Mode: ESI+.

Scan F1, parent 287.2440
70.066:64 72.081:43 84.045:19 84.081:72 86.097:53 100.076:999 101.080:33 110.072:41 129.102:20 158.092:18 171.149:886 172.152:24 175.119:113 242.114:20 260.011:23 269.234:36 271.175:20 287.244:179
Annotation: [M+H]+ of C14H30N4O2, probably N1,N12-Diacetylspermine, CC(=O)NCCCNCCCCNCCCNC(C)=O. Class: Carboximidic acids and derivatives. Confidence 0.72. RT = 19 s.
Candidates for C14H30N4O2 [M+H]+, with the chance of each: N1,N12-Diacetylspermine, CC(=O)NCCCNCCCCNCCCNC(C)=O, p=0.72; other, p=0.28
Peak assignments: 70.066 = C4H8N+; 72.081 = C4H10N+; 84.081 = C5H10N+; 86.097 = C5H12N+; 100.076 = C5H10NO+ from *CCCNC(C)=O; 110.072 = C5H8N3+ (C9H23NO2 lost); 171.149 = C9H19N2O+ from *CCCCNCCCNC(C)=O; 175.119 = C6H15N4O2+ (C8H16 lost); 287.244 = C14H31N4O2+ precursor

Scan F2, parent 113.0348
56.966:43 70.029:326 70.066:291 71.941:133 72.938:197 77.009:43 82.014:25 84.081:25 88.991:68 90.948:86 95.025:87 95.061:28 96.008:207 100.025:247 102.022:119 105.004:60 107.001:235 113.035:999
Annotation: [M+H]+ of C4H4N2O2; best candidate, uncertain: Uracil, O=c1cc[nH]c(=O)[nH]1. RT = 19 s

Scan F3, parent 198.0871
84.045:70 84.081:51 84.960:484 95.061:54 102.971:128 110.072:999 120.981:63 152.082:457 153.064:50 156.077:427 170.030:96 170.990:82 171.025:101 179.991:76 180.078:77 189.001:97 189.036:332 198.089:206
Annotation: [M+H]+ of C8H11N3O3; best candidate, uncertain: N-Acetylhistidine, CC(=O)NC(Cc1cnc[nH]1)C(=O)O. Class: Carboxylic acids and derivatives. Confidence 0.54. RT = 20 s.
Candidates for C8H11N3O3 [M+H]+, with the chance of each: N-Acetylhistidine, CC(=O)NC(Cc1cnc[nH]1)C(=O)O, p=0.54; other, p=0.46
Peak assignments: 84.045 = C4H6NO+ (C4H6N2O2 lost); 84.081 = C5H10N+ (C3H2N2O3 lost); 95.061 = C5H7N2+ (C3H5NO3 lost); 110.072 = C5H8N3+ (C3H4O3 lost); 152.082 = C7H10N3O+ (CH2O2 lost); 156.077 = C6H10N3O2+ (C2H2O lost); 180.078 = C8H10N3O2+ (H2O lost); 198.089 = C8H12N3O3+ precursor

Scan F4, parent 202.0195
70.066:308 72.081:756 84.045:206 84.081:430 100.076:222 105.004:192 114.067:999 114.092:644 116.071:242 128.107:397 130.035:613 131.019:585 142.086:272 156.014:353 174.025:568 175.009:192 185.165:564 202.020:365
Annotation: Mass differences fit HCN to 175.009, CO to 174.025, CH2O2 to 156.014. No confident formula. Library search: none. RT = 20 s

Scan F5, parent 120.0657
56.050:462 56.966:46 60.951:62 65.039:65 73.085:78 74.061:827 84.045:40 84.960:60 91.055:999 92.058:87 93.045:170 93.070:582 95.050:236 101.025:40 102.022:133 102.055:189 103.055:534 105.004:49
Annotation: [M+H]+ of C4H9NO3, probably threonine, CC(O)C(N)C(=O)O. Much of the strong signal is not assigned to this ion. RT = 20 s

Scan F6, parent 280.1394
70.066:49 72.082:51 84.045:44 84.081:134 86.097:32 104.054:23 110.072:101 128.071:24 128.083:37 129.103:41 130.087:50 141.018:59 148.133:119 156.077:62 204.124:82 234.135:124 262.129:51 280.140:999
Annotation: Best ion formula, uncertain: C11H22NO7+. Confidence 0.54. RT = 20 s.
Peak assignments: 70.066 = C4H8N+; 72.082 = C4H10N+; 84.045 = C4H6NO+ (C7H16O6 lost); 84.081 = C5H10N+ (C6H12O7 lost); 86.097 = C5H12N+ (C6H10O7 lost); 128.071 = C6H10NO2+ (C5H12O5 lost); 130.087 = C6H12NO2+ (C5H10O5 lost); 141.018 = C6H5O4+ (C5H17NO3 lost); 148.133 = C7H18NO2+ (C4H4O5 lost); 204.124 = C9H18NO4+ (C2H4O3 lost); 262.129 = C11H20NO6+ (H2O lost); 280.140 = C11H22NO7+ precursor

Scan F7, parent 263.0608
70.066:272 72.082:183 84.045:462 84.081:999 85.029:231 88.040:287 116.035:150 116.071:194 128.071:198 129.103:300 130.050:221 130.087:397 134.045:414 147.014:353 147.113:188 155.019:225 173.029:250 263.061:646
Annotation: Small ions: 85.029 C4H5O2+, 84.045 C4H6NO+, 70.066 C4H8N+. No confident formula. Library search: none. RT = 21 s

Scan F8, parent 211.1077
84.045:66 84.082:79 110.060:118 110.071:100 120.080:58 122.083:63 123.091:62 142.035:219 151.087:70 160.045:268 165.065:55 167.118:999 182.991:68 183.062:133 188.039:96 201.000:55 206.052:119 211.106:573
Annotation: Mass differences fit CO2 to 167.118. Formula candidates: C10H15N2O3+ (36% of fragment height). If right, neutral C10H14N2O3, [M+H]+. Under C10H15N2O3+: fragment formulas: 167.118 C9H15N2O+, 165.065 C8H9N2O2+, 151.087 C8H11N2O+, 123.091 C7H11N2+, 120.080 C8H10N+, 110.060 C6H8NO+, 84.082 C5H10N+, 84.045 C4H6NO+. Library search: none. RT = 21 s

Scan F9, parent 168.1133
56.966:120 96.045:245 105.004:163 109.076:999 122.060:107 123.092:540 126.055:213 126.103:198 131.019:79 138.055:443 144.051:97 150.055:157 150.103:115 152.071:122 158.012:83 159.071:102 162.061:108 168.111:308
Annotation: Ion C8H14N3O+, likely [M+H]+ of C8H13N3O; structure open. Confidence 0.75. RT = 21 s.
Peak assignments: 96.045 = C5H6NO+ (C3H8N2 lost); 109.076 = C6H9N2+ (C2H5NO lost); 122.060 = C7H8NO+ (CH6N2 lost); 123.092 = C7H11N2+ (CH3NO lost); 126.103 = C6H12N3+ (C2H2O lost); 150.103 = C8H12N3+ (H2O lost)

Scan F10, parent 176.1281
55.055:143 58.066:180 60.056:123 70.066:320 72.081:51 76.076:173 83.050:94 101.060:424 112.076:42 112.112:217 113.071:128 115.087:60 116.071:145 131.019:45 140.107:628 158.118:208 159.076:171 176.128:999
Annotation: [M+H]+ of C8H17NO3; best candidate, uncertain: 5-(2-hydroxypropylamino)pentanoic acid, CC(O)CNCCCCC(=O)O. Confidence 0.62. RT = 21 s.
Candidates for C8H17NO3 [M+H]+, with the chance of each: 5-(2-hydroxypropylamino)pentanoic acid, CC(O)CNCCCCC(=O)O, p=0.62; 5-(3-hydroxypropylamino)pentanoic acid, O=C(O)CCCCNCCCO, p=0.09; other, p=0.29
Peak assignments: 55.055 = C4H7+ (C4H11NO3 lost); 58.066 = C3H8N+ (C5H10O3 lost); 70.066 = C4H8N+ (C4H10O3 lost); 72.081 = C4H10N+ (C4H8O3 lost); 76.076 = C3H10NO+ (C5H8O2 lost); 83.050 = C5H7O+ (C3H11NO2 lost); 101.060 = C5H9O2+ (C3H9NO lost); 112.076 = C6H10NO+ (C2H8O2 lost); 112.112 = C7H14N+ (CH2O2 + H2O lost); 116.071 = C5H10NO2+ (C3H8O lost); 140.107 = C8H14NO+ (2 H2O lost); 158.118 = C8H16NO2+ (H2O lost); 176.128 = C8H18NO3+ precursor

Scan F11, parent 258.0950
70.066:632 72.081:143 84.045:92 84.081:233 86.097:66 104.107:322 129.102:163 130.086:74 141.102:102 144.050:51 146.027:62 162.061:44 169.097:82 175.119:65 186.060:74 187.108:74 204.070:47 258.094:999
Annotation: Small ions: 104.107 C5H14NO+, 86.097 C5H12N+, 84.081 C5H10N+, 84.045 C4H6NO+, 72.081 C4H10N+, 70.066 C4H8N+. Formula candidates: C15H16NOS+ (47% of fragment height). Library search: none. RT = 21 s

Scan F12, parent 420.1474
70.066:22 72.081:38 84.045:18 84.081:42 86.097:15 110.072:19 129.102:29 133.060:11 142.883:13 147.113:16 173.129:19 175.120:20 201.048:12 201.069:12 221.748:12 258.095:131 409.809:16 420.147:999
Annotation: Ion C15H27NNaO11+, likely [M+Na]+ of C15H27NO11; structure open. This scan alone may not settle the call. Confidence 0.78. RT = 22 s.
Peak assignments: 70.066 = C4H8N+; 72.081 = C4H10N+; 84.045 = C4H6NO+; 84.081 = C5H10N+; 86.097 = C5H12N+; 258.095 = C9H17NNaO6+ (C6H10O5 lost); 420.147 = C15H27NNaO11+ precursor

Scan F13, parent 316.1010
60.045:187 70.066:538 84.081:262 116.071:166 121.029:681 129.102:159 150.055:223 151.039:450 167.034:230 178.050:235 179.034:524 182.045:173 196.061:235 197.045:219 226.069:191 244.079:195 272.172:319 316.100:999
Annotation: [M+Na]+ of C11H19NO8; best candidate, uncertain: N-Acetylmuramic Acid, CC(=O)NC1C(O)OC(CO)C(O)C1OC(C)C(=O)O. Confidence 0.57. RT = 22 s.
Candidates for C11H19NO8 [M+Na]+, with the chance of each: N-Acetylmuramic Acid, CC(=O)NC1C(O)OC(CO)C(O)C1OC(C)C(=O)O, p=0.79; other, p=0.21
Peak assignments: 60.045 = C2H6NO+; 70.066 = C4H8N+; 84.081 = C5H10N+; 116.071 = C5H10NO2+; 121.029 = C7H5O2+ (C4H14NNaO6 lost); 150.055 = C8H8NO2+ (C3H11NaO6 lost); 151.039 = C8H7O3+ (C3H12NNaO5 lost); 167.034 = C8H7O4+ (C3H12NNaO4 lost); 178.050 = C9H8NO3+ (C2H11NaO5 lost); 179.034 = C9H7O4+ (C2H12NNaO4 lost); 182.045 = C8H8NO4+ (C3H11NaO4 lost); 196.061 = C9H10NO4+ (C2H9NaO4 lost); 197.045 = C9H9O5+ (C2H10NNaO3 lost); 226.069 = C8H13NNaO5+ (C3H6O3 lost); 244.079 = C8H15NNaO6+ (C3H4O2 lost); 316.100 = C11H19NNaO8+ precursor

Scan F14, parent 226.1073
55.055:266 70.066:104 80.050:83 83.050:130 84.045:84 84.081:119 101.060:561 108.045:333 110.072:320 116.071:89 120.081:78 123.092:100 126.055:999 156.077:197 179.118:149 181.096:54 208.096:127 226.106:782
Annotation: Formula candidates: C11H16NO4+ (56% of fragment height). If right, neutral C11H15NO4, [M+H]+. Under C11H16NO4+: main product ions: 126.055 C6H8NO2+, 120.081 C8H10N+, 116.071 C5H10NO2+, 108.045 C6H6NO+, 101.060 C5H9O2+, 84.081 C5H10N+, 84.045 C4H6NO+, 83.050 C5H7O+, 80.050 C5H6N+, 70.066 C4H8N+, 55.055 C4H7+. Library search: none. RT = 23 s

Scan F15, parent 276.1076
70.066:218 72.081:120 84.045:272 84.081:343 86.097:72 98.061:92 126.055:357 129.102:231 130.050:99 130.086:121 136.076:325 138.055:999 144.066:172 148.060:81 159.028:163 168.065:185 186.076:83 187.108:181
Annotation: Composition C11H18NO7+; not identified further. This scan alone may not settle the call. Confidence 0.97. RT = 23 s.
Peak assignments: 70.066 = C4H8N+; 72.081 = C4H10N+; 84.045 = C4H6NO+ (C7H12O6 lost); 84.081 = C5H10N+ (C6H8O7 lost); 86.097 = C5H12N+ (C6H6O7 lost); 98.061 = C5H8NO+ (C6H10O6 lost); 126.055 = C6H8NO2+ (C5H10O5 lost); 130.050 = C5H8NO3+ (C6H10O4 lost); 130.086 = C6H12NO2+ (C5H6O5 lost); 136.076 = C8H10NO+ (C3H8O6 lost); 138.055 = C7H8NO2+ (C4H10O5 lost); 144.066 = C6H10NO3+ (C5H8O4 lost); 148.060 = C5H10NO4+ (C6H8O3 lost); 168.065 = C8H10NO3+ (C3H8O4 lost); 186.076 = C8H12NO4+ (C3H6O3 lost)

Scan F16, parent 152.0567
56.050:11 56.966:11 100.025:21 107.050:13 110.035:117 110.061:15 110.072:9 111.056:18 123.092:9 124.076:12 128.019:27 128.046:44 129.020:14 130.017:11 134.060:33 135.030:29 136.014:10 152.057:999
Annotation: Composition C5H6N5O+; not identified further. This scan alone may not settle the call. Confidence 0.98. RT = 24 s.
Peak assignments: 56.050 = C3H6N+ (C2N4O lost); 110.035 = C4H4N3O+ (CH2N2 lost); 135.030 = C5H3N4O+ (NH3 lost); 152.057 = C5H6N5O+ precursor

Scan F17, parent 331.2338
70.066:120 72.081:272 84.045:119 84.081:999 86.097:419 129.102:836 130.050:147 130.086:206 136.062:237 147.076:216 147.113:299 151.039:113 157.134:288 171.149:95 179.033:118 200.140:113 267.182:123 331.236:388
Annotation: [M+H]+ of C15H30N4O4; a weak lead is Lys-Ala-Leu, CC(C)CC(NC(=O)C(C)NC(=O)C(N)CCCCN)C(=O)O or something close to it. Class: Polypeptides. Confidence 0.52. RT = 24 s.
Candidates for C15H30N4O4 [M+H]+, with the chance of each: Lys-Ala-Ile, CCC(C)C(NC(=O)C(C)NC(=O)C(N)CCCCN)C(=O)O, p=0.30; Lys-Ala-Leu, CC(C)CC(NC(=O)C(C)NC(=O)C(N)CCCCN)C(=O)O, p=0.12; Lys-Ile-Ala, CCC(C)C(NC(=O)C(N)CCCCN)C(=O)NC(C)C(=O)O, p=0.05; other, p=0.53
Peak assignments: 70.066 = C4H8N+; 72.081 = C4H10N+; 84.045 = C4H6NO+; 84.081 = C5H10N+; 86.097 = C5H12N+; 129.102 = C6H13N2O+; 130.050 = C5H8NO3+; 130.086 = C6H12NO2+; 147.076 = C5H11N2O3+ (C10H20N2O lost); 147.113 = C6H15N2O2+ (C9H16N2O2 lost); 151.039 = C8H7O3+ (C7H24N4O lost); 157.134 = C8H17N2O+ (C7H14N2O3 lost); 171.149 = C9H19N2O+ (C6H12N2O3 lost); 179.033 = C9H7O4+ (C6H24N4 lost); 200.140 = C9H18N3O2+ (C6H13NO2 lost); 267.182 = C13H23N4O2+ (C2H8O2 lost); 331.236 = C15H31N4O4+ precursor

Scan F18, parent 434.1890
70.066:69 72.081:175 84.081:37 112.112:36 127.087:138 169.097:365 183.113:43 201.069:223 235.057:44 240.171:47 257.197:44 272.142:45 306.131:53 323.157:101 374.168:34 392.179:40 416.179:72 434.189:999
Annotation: Ion C17H32N5O4S2+, likely [M+H]+ of C17H31N5O4S2; structure open. Class: Carboxylic acids and derivatives. Confidence 0.87. RT = 24 s.
Peak assignments: 70.066 = C4H8N+; 72.081 = C4H10N+; 84.081 = C5H10N+; 112.112 = C7H14N+; 127.087 = C6H11N2O+; 169.097 = C8H13N2O2+; 183.113 = C9H15N2O2+; 201.069 = C8H13N2O2S+; 235.057 = C8H15N2O2S2+ (C9H17N3O2 lost); 240.171 = C12H22N3O2+ (C5H10N2O2S2 lost); 257.197 = C12H25N4O2+ (C5H7NO2S2 lost); 272.142 = C12H22N3O2S+ (C5H10N2O2S lost); 306.131 = C12H24N3O2S2+ (C5H8N2O2 lost); 323.157 = C12H27N4O2S2+ (C5H5NO2 lost); 374.168 = C15H28N5O2S2+ (C2H4O2 lost); 392.179 = C15H30N5O3S2+ (C2H2O lost); 416.179 = C17H30N5O3S2+ (H2O lost); 434.189 = C17H32N5O4S2+ precursor

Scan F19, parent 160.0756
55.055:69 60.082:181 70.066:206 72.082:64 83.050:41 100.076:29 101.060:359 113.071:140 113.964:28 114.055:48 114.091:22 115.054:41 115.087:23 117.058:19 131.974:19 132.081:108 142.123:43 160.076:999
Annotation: Ion C10H10NO+, likely [M+H]+ of C10H9NO; structure open. RT = 25 s

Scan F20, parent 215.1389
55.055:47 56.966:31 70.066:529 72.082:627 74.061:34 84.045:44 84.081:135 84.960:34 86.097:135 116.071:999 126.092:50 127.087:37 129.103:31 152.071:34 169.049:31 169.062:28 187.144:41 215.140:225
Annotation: [M+H]+ of C10H18N2O3; probably Valylproline, CC(C)C(N)C(=O)N1CCCC1C(=O)O or a near isomer. Class: Carboxylic acids and derivatives. Confidence 0.73. RT = 25 s.
Candidates for C10H18N2O3 [M+H]+, with the chance of each: Valylproline, CC(C)C(N)C(=O)N1CCCC1C(=O)O, p=0.73; other, p=0.27
Peak assignments: 55.055 = C4H7+ (C6H12N2O3 lost); 70.066 = C4H8N+ (C6H11NO3 lost); 72.082 = C4H10N+ (C6H9NO3 lost); 84.045 = C4H6NO+ (C6H13NO2 lost); 84.081 = C5H10N+ (C5H9NO3 lost); 86.097 = C5H12N+ (C5H7NO3 lost); 116.071 = C5H10NO2+ (C5H9NO lost); 126.092 = C7H12NO+ (C3H7NO2 lost); 187.144 = C9H19N2O2+ (CO lost); 215.140 = C10H19N2O3+ precursor

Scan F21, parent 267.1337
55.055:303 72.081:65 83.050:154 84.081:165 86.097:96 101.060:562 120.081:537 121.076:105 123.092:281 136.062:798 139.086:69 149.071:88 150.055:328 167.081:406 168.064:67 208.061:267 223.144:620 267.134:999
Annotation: Best ion formula, uncertain: C13H19N2O4+. This scan alone may not settle the call. Confidence 0.81. RT = 26 s.
Peak assignments: 55.055 = C4H7+; 72.081 = C4H10N+ (C9H9NO4 lost); 83.050 = C5H7O+ (C8H12N2O3 lost); 84.081 = C5H10N+ (C8H9NO4 lost); 86.097 = C5H12N+ (C8H7NO4 lost); 101.060 = C5H9O2+ (C8H10N2O2 lost); 120.081 = C8H10N+ (C5H9NO4 lost); 121.076 = C7H9N2+ (C6H10O4 lost); 123.092 = C7H11N2+ (C6H8O4 lost); 139.086 = C7H11N2O+ (C6H8O3 lost); 149.071 = C8H9N2O+ (C5H10O3 lost); 150.055 = C8H8NO2+ (C5H11NO2 lost); 167.081 = C8H11N2O2+ (C5H8O2 lost); 208.061 = C10H10NO4+ (C3H9N lost); 223.144 = C12H19N2O2+ (CO2 lost); 267.134 = C13H19N2O4+ precursor

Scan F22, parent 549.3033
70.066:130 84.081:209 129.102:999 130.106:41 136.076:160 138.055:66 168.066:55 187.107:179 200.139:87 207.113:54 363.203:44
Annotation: [M+H]+ of C26H40N6O7; a weak lead is CC(NC(=O)C1CCCN1C(=O)C(CCCCN)NC(=O)C(C)NC(=O)C(N)Cc1ccc(O)cc1)C(=O)O or something close to it. Class: Polypeptides. Confidence 0.55. RT = 26 s.
Candidates for C26H40N6O7 [M+H]+, with the chance of each: CC(NC(=O)C1CCCN1C(=O)C(CCCCN)NC(=O)C(C)NC(=O)C(N)Cc1ccc(O)cc1)C(=O)O, p=0.55; other, p=0.45
Peak assignments: 70.066 = C4H8N+; 84.081 = C5H10N+; 129.102 = C6H13N2O+; 136.076 = C8H10NO+; 138.055 = C7H8NO2+; 168.066 = C8H10NO3+; 187.107 = C8H15N2O3+; 200.139 = C9H18N3O2+; 207.113 = C11H15N2O2+; 363.203 = C18H27N4O4+ (C8H14N2O3 lost)

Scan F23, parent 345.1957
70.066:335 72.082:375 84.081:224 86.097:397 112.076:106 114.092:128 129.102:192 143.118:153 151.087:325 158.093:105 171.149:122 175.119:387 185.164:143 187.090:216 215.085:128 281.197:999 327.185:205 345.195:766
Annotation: Mass differences fit H2O to 327.185. Small ions: 171.149 C9H19N2O+, 158.093 C6H12N3O2+, 151.087 C8H11N2O+, 143.118 C7H15N2O+, 129.102 C6H13N2O+, 114.092 C6H12NO+, 112.076 C6H10NO+, 86.097 C5H12N+, 84.081 C5H10N+. No confident formula. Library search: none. RT = 27 s

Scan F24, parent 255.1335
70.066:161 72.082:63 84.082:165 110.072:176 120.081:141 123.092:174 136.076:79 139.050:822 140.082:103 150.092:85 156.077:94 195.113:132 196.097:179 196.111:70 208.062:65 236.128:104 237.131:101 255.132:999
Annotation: Mass differences fit C2H4O2 to 195.113, C5H8O4 to 123.092. Formula candidates: C12H19N2O4+ (50% of fragment height). If right, neutral C12H18N2O4, [M+H]+. Under C12H19N2O4+: peaks explained: 196.097 C10H14NO3+, 195.113 C10H15N2O2+, 150.092 C9H12NO+, 139.050 C6H7N2O2+, 136.076 C8H10NO+, 123.092 C7H11N2+, 120.081 C8H10N+, 84.082 C5H10N+, 72.082 C4H10N+, 70.066 C4H8N+. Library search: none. RT = 27 s

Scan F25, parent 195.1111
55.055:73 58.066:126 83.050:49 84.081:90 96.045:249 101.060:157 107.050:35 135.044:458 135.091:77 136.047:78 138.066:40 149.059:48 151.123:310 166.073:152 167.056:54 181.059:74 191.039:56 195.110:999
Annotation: Best ion formula, uncertain: C8H16N2NaO2+. This ion alone may not settle the call. RT = 28 s

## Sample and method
Sample origin: Rattus norvegicus
Instrument: Q Exactive
Time: time point 2
Material: feces
Method: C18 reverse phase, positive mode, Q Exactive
Strain: Sprague Dawley
Treatment: control diet
Latitude and longitude as deposited: 42.06 N, 87.67 W
Extract: methanol-water methanol-water (1:1)
Title: ONR Primary - Stool and Plasma
Repository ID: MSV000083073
